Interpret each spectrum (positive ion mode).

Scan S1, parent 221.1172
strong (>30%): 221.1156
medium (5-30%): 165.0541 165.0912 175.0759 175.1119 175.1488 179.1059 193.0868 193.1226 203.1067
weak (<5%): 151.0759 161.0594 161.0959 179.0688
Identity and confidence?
C13H17O3+; most likely C13H16O3 as [M+H]+. No structure assigned. A better scan would help confirm this. RT 0.1 min.
Peak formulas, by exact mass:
  161.0594 C10H9O2+ loss of C3H8O
  161.0959 C11H13O+ loss of C2H4O2
  165.0541 C9H9O3+ loss of C4H8
  165.0912 C10H13O2+ loss of C3H4O
  175.1119 C12H15O+ loss of CH2O2
  179.0688 C10H11O3+ loss of C3H6
  179.1059 C11H15O2+ loss of C2H2O
  203.1067 C13H15O2+ loss of H2O
  221.1156 C13H17O3+ precursor

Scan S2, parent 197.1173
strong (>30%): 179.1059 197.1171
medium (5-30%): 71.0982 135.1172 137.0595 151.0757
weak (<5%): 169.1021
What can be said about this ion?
Likely Loliolide, CC1(C)CC(O)CC2(C)OC(=O)C=C12 (C11H16O3, [M+H]+). Class: Benzofurans. A better scan would help confirm this. RT 0.2 min.
Ranked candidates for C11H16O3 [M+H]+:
  Loliolide, CC1(C)CC(O)CC2(C)OC(=O)C=C12 (0.78)
  other (0.22)
Peak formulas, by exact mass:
  135.1172 C10H15+ loss of CH2O3
  137.0595 C8H9O2+ loss of C3H8O
  151.0757 C9H11O2+ loss of C2H6O
  179.1059 C11H15O2+ loss of H2O
  197.1171 C11H17O3+ precursor

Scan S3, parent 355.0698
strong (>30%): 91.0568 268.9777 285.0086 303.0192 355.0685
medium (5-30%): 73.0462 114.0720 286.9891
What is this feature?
Reads as siloxane background ion. A better scan would help confirm this. RT 0.2 min.

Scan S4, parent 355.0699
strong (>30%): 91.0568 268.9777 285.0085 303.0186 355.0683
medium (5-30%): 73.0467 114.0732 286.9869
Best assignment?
Reads as siloxane background ion. A better scan would help confirm this. RT 0.3 min.

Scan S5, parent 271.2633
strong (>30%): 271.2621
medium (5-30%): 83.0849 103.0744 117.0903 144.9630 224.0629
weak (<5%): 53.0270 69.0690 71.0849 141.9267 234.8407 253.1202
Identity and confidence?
C17H35O2+; most likely C17H34O2 as [M+H]+. No structure assigned. Class: Fatty Acyls. A better scan would help confirm this. RT 0.3 min.
Ranked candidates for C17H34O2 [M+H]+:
  Methyl hexadecanoate, CCCCCCCCCCCCCCCC(=O)OC (0.17)
  other (0.83)
Peak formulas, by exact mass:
  69.0690 C5H9+
  71.0849 C5H11+
  83.0849 C6H11+
  103.0744 C5H11O2+
  117.0903 C6H13O2+
  271.2621 C17H35O2+ precursor

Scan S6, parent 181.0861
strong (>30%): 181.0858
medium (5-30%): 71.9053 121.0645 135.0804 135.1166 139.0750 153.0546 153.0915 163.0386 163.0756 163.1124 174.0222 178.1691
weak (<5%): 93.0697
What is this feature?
The ion is C10H13O3+. A better scan would help confirm this. RT 0.3 min.

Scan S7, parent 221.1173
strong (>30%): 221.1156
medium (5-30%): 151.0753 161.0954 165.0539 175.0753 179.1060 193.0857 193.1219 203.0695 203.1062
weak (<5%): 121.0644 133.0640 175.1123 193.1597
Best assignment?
C13H17O3+; most likely C13H16O3 as [M+H]+. No structure assigned. RT 0.3 min.
Peak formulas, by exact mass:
  121.0644 C8H9O+
  133.0640 C9H9O+ loss of C4H8O2
  151.0753 C9H11O2+ loss of C4H6O
  161.0954 C11H13O+ loss of C2H4O2
  165.0539 C9H9O3+ loss of C4H8
  175.0753 C11H11O2+ loss of C2H6O
  179.1060 C11H15O2+ loss of C2H2O
  193.0857 C11H13O3+ loss of C2H4
  193.1219 C12H17O2+ loss of CO
  203.1062 C13H15O2+ loss of H2O
  221.1156 C13H17O3+ precursor

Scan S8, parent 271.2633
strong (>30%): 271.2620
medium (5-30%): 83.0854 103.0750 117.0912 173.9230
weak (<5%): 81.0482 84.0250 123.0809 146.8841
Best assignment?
C17H35O2+; most likely C17H34O2 as [M+H]+. No structure assigned. RT 0.3 min.
Ranked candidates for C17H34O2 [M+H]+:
  Ethyl pentadecanoate, CCCCCCCCCCCCCCC(=O)OCC (0.20)
  other (0.80)
Peak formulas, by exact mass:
  83.0854 C6H11+
  103.0750 C5H11O2+
  117.0912 C6H13O2+
  271.2620 C17H35O2+ precursor

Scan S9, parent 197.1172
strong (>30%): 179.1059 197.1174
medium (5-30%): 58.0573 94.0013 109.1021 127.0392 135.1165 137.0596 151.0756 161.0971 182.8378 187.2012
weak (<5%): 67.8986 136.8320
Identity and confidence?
Likely Loliolide, CC1(C)CC(O)CC2(C)OC(=O)C=C12 (C11H16O3, [M+H]+). Class: Benzofurans. A better scan would help confirm this. RT 0.4 min.
Ranked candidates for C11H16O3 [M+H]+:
  Loliolide, CC1(C)CC(O)CC2(C)OC(=O)C=C12 (0.82)
  other (0.18)
Peak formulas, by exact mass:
  127.0392 C6H7O3+ loss of C5H10
  135.1165 C10H15+ loss of CH2O3
  137.0596 C8H9O2+ loss of C3H8O
  151.0756 C9H11O2+ loss of C2H6O
  179.1059 C11H15O2+ loss of H2O
  197.1174 C11H17O3+ precursor

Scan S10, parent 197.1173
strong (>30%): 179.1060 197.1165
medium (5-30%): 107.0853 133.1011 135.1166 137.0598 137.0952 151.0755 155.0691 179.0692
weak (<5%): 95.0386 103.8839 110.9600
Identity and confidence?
Tentatively Loliolide, CC1(C)CC(O)CC2(C)OC(=O)C=C12 (C11H16O3, [M+H]+). RT 0.4 min.
Ranked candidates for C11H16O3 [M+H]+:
  Loliolide, CC1(C)CC(O)CC2(C)OC(=O)C=C12 (0.59)
  other (0.41)
Peak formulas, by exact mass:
  107.0853 C8H11+ loss of C3H6O3
  133.1011 C10H13+ loss of CH2O2 + H2O
  135.1166 C10H15+ loss of CH2O3
  137.0598 C8H9O2+ loss of C3H8O
  137.0952 C9H13O+ loss of C2H4O2
  151.0755 C9H11O2+ loss of C2H6O
  155.0691 C8H11O3+ loss of C3H6
  179.1060 C11H15O2+ loss of H2O
  197.1165 C11H17O3+ precursor

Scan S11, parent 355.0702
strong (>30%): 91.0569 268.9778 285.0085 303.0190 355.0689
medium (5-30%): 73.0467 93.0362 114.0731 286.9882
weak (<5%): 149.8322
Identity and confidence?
Reads as siloxane background ion. RT 0.4 min.

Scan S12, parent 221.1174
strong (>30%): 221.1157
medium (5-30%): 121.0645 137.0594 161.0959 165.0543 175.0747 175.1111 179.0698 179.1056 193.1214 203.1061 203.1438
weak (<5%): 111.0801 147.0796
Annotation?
C13H17O3+; most likely C13H16O3 as [M+H]+. No structure assigned. RT 0.5 min.
Peak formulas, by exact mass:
  111.0801 C7H11O+
  121.0645 C8H9O+
  137.0594 C8H9O2+ loss of C5H8O
  147.0796 C10H11O+ loss of C3H6O2
  161.0959 C11H13O+ loss of C2H4O2
  165.0543 C9H9O3+ loss of C4H8
  175.0747 C11H11O2+ loss of C2H6O
  175.1111 C12H15O+ loss of CH2O2
  179.0698 C10H11O3+ loss of C3H6
  179.1056 C11H15O2+ loss of C2H2O
  193.1214 C12H17O2+ loss of CO
  203.1061 C13H15O2+ loss of H2O
  221.1157 C13H17O3+ precursor

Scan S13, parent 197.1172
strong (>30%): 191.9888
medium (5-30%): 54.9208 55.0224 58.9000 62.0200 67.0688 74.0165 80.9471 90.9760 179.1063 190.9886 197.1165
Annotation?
The ion is C11H17O3+. A better scan would help confirm this. Some main peaks are unassigned, so the spectrum may be mixed. RT 0.6 min.

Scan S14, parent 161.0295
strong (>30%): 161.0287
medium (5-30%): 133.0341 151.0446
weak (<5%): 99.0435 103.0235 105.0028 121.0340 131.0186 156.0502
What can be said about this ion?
Probably not a sample metabolite as such: magnesium adduct ion, MgC4H9O5+. RT 0.7 min.

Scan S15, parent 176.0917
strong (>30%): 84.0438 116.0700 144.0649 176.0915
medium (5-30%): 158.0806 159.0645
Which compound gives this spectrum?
Tentatively dimethyl 2-aminopentanedioate, COC(=O)CCC(N)C(=O)OC (C7H13NO4, [M+H]+). Class: Carboxylic acids and derivatives. RT 0.9 min.
Ranked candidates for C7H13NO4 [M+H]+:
  dimethyl 2-aminopentanedioate, COC(=O)CCC(N)C(=O)OC (0.70)
  other (0.30)
Peak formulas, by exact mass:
  84.0438 C4H6NO+ loss of C3H8O3
  116.0700 C5H10NO2+ loss of C2H4O2
  144.0649 C6H10NO3+ loss of CH4O
  158.0806 C7H12NO3+ loss of H2O
  159.0645 C7H11O4+ loss of NH3
  176.0915 C7H14NO4+ precursor

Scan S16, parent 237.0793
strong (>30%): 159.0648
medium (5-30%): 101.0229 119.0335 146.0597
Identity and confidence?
By mass alone: 159.0648 C7H11O4+, 119.0335 C4H7O4+, 101.0229 C4H5O3+. Ranked ion formulas (unconfirmed): C9H17O5S+ (82% of fragment height). RT 0.9 min.

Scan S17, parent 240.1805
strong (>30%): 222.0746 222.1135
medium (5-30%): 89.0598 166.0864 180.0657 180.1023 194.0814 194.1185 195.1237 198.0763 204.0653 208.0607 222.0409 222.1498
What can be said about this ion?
The ion is C10H26NO5+. A better scan would help confirm this. RT 1.1 min.

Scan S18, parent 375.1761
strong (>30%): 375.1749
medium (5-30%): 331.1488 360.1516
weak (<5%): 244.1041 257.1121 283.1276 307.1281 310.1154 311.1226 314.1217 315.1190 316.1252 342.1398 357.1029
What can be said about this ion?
Ranked ion formulas (unconfirmed): C16H27N2O8+ (88% of fragment height). Top candidate: [M+H]+ of C16H26N2O8. Under C16H27N2O8+: assigned ions: 331.1488 C14H23N2O7+, 314.1217 C14H20NO7+, 311.1226 C14H19N2O6+, 307.1281 C15H19N2O5+, 283.1276 C13H19N2O5+, 257.1121 C11H17N2O5+. RT 1.1 min.

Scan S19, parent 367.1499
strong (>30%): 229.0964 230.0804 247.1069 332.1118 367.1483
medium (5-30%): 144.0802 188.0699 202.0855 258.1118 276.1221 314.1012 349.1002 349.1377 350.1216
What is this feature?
Tentatively Tryptophan 2-C-mannoside, NC(Cc1c(C2OC(CO)C(O)C(O)C2O)[nH]c2ccccc12)C(=O)O (C17H22N2O7, [M+H]+). RT 1.2 min.
Ranked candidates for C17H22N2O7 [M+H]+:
  Tryptophan 2-C-mannoside, NC(Cc1c(C2OC(CO)C(O)C(O)C2O)[nH]c2ccccc12)C(=O)O (0.60)
  O=C(O)C1Cc2c([nH]c3ccccc23)C(C(O)C(O)C(O)C(O)CO)N1 (0.10)
  1-beta-D-Glucopyranosyl-L-tryptophan, NC(Cc1cn(C2OC(CO)C(O)C(O)C2O)c2ccccc12)C(=O)O (0.06)
  other (0.24)
Peak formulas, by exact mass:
  144.0802 C10H10N+
  188.0699 C11H10NO2+
  202.0855 C12H12NO2+
  229.0964 C13H13N2O2+
  230.0804 C13H12NO3+
  247.1069 C13H15N2O3+
  258.1118 C15H16NO3+
  276.1221 C15H18NO4+ loss of C2H5NO3
  314.1012 C17H16NO5+ loss of 2 H2O + NH3
  332.1118 C17H18NO6+ loss of H2O + NH3
  349.1377 C17H21N2O6+ loss of H2O
  350.1216 C17H20NO7+ loss of NH3
  367.1483 C17H23N2O7+ precursor

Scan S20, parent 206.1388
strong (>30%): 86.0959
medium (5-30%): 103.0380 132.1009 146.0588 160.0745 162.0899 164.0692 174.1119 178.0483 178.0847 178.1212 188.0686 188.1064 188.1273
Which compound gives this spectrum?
C9H20NO4+; most likely C9H19NO4 as [M+H]+. No structure assigned. RT 1.2 min.
Peak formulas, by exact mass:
  86.0959 C5H12N+
  103.0380 C4H7O3+
  132.1009 C6H14NO2+ loss of C3H6O2
  174.1119 C8H16NO3+ loss of CH4O
  188.1273 C9H18NO3+ loss of H2O

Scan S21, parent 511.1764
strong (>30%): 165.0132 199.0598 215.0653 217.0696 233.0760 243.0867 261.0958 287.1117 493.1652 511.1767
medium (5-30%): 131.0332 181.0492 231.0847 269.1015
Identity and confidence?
Losses from the precursor: H2O to 493.1652. By mass alone: 131.0332 C5H7O4+. RT 1.2 min.

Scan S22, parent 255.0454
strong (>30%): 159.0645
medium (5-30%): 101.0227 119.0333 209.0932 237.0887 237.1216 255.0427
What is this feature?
By mass alone: 159.0645 C7H11O4+, 119.0333 C4H7O4+, 101.0227 C4H5O3+. RT 1.3 min.

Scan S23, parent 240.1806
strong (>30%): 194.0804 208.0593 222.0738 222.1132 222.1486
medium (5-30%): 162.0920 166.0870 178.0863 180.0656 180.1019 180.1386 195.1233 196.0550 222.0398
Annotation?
The ion is C10H26NO5+. A better scan would help confirm this. RT 1.3 min.

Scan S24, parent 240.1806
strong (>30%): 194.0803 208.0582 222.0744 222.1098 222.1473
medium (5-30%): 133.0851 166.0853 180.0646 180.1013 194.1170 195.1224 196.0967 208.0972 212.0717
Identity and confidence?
The ion is C10H26NO5+. A better scan would help confirm this. RT 1.3 min.

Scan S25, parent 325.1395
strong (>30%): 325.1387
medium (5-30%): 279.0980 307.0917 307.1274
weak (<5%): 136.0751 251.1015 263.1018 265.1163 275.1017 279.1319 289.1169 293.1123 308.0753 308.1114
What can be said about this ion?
C15H21N2O6+; most likely C15H20N2O6 as [M+H]+. No structure assigned. RT 1.3 min.
Peak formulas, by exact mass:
  136.0751 C8H10NO+
  251.1015 C12H15N2O4+ loss of C3H6O2
  263.1018 C13H15N2O4+ loss of C2H6O2
  265.1163 C13H17N2O4+ loss of C2H4O2
  275.1017 C14H15N2O4+ loss of CH6O2
  279.1319 C14H19N2O4+ loss of CH2O2
  289.1169 C15H17N2O4+ loss of 2 H2O
  293.1123 C14H17N2O5+ loss of CH4O
  307.1274 C15H19N2O5+ loss of H2O
  308.1114 C15H18NO6+ loss of NH3
  325.1387 C15H21N2O6+ precursor

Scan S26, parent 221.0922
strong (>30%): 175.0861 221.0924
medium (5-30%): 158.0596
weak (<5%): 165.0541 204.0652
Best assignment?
Tentatively Oxindolylalanine, NC(CC1C(=O)Nc2ccccc21)C(=O)O (C11H12N2O3, [M+H]+). RT 1.4 min.
Ranked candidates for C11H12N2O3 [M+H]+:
  Oxindolylalanine, NC(CC1C(=O)Nc2ccccc21)C(=O)O (0.63)
  O=C(O)C1CC2c3ccccc3NOC2N1 (0.04)
  2-(3-amino-2-oxo-3,4-dihydro-1H-quinolin-4-yl)acetic acid, NC1C(=O)Nc2ccccc2C1CC(=O)O (0.04)
  O=C(O)C1CC2(O)c3ccccc3NC2N1 (0.03)
  other (0.26)
Peak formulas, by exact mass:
  158.0596 C10H8NO+ loss of CH5NO2
  165.0541 C9H9O3+ loss of C2H4N2
  175.0861 C10H11N2O+ loss of CH2O2
  204.0652 C11H10NO3+ loss of NH3
  221.0924 C11H13N2O3+ precursor

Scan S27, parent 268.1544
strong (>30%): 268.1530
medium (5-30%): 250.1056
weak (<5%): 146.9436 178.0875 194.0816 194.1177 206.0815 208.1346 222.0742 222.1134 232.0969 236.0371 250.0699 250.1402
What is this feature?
Tentative composition C14H22NO4+. Another ion of the same compound would help confirm this. RT 1.4 min.

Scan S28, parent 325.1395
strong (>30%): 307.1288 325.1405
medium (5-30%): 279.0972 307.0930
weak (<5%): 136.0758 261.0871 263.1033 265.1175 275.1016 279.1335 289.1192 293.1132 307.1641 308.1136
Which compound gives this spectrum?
Losses from the precursor: H2O to 307.1288, CH4O to 293.1132, CH2O2 to 279.1335, C2H6O to 279.0972. RT 1.4 min.

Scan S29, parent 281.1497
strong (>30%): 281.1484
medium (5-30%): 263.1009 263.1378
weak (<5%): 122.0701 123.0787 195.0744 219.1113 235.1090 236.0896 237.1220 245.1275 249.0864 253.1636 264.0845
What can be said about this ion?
The ion is C14H21N2O4+. A better scan would help confirm this. RT 1.5 min.
Peak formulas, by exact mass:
  219.1113 C12H15N2O2+ loss of C2H6O2
  237.1220 C12H17N2O3+ loss of C2H4O
  245.1275 C14H17N2O2+ loss of 2 H2O
  263.1378 C14H19N2O3+ loss of H2O
  281.1484 C14H21N2O4+ precursor

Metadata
Source given for the study: environmental samples
Mass spectrometer: LTQ Orbitrap Elite
Sample metadata: material: seawater or river water; latitude and longitude as deposited: 32.54 N, 117.13 W; setting: surf zone; method: LC-MS/MS positive mode, LTQ Orbitrap Elite; extract: PPL solid-phase extraction; site: Border Field
Dataset: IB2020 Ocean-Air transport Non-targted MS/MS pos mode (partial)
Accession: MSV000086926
